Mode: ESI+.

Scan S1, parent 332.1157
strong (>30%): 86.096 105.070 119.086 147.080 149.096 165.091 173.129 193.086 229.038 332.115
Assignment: Ion C14H22NO6S+, likely [M+H]+ of C14H21NO6S; structure open. Class: Carboxylic acids and derivatives. Eluted at 130 s.
Annotated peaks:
- m/z 86.096 C5H12N+
- m/z 105.070 C8H9+
- m/z 119.086 C9H11+
- m/z 147.080 C10H11O+
- m/z 149.096 C10H13O+
- m/z 165.091 C10H13O2+
- m/z 193.086 C11H13O3+
- m/z 332.115 precursor

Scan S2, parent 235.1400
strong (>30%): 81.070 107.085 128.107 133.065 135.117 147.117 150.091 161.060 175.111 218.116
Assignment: Small ions: 135.117 C10H15+, 128.107 C7H14NO+, 107.085 C8H11+, 81.070 C6H9+. Eluted at 126 s.

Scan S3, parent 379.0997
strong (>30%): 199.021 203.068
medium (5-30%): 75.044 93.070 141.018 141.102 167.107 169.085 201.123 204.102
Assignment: Ion formula probably C16H20NaO9+. Another ion of the same compound would help confirm this. Eluted at 128 s.
Annotated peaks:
- m/z 75.044 C3H7O2+
- m/z 93.070 C7H9+
- m/z 141.018 C6H5O4+
- m/z 167.107 C10H15O2+
- m/z 169.085 C9H13O3+
- m/z 199.021 C6H8NaO6+
- m/z 203.068 C10H12NaO3+

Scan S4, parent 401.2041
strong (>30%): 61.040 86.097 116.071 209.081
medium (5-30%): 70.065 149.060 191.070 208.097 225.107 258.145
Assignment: Ion C17H29N4O7+, likely [M+H]+ of C17H28N4O7; structure open. Eluted at 129 s.
Annotated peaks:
- m/z 70.065 C4H8N+
- m/z 86.097 C5H12N+
- m/z 116.071 C5H10NO2+
- m/z 149.060 C9H9O2+
- m/z 191.070 C11H11O3+
- m/z 208.097 C11H14NO3+
- m/z 209.081 C11H13O4+
- m/z 258.145 C11H20N3O4+

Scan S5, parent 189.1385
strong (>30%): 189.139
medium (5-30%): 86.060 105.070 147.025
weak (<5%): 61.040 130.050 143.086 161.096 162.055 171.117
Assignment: Ion formula probably C12H17N2+. Eluted at 132 s.

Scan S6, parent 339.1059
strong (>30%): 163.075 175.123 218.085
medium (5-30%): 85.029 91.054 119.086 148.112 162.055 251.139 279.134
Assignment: Small ions: 148.112 C10H14N+, 119.086 C9H11+, 91.054 C7H7+, 85.029 C4H5O2+. Eluted at 130 s.

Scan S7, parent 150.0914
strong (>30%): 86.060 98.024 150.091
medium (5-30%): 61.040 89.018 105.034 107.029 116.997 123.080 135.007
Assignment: Ion formula probably C9H12NO+. Much of the strong signal is not assigned to this ion. Eluted at 129 s.

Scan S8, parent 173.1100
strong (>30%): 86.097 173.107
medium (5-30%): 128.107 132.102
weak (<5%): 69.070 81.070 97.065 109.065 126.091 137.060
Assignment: Small ions: 86.097 C5H12N+, 69.070 C5H9+. Eluted at 127 s.

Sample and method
Species: Homo sapiens
Instrument: Q Exactive
Preparation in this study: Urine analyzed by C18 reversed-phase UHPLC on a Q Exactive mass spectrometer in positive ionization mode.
Method: C18 RP-UHPLC positive mode, Q Exactive
Clinical group: type 1 diabetes
Material: urine
Data set: SEED Grants - - Urine
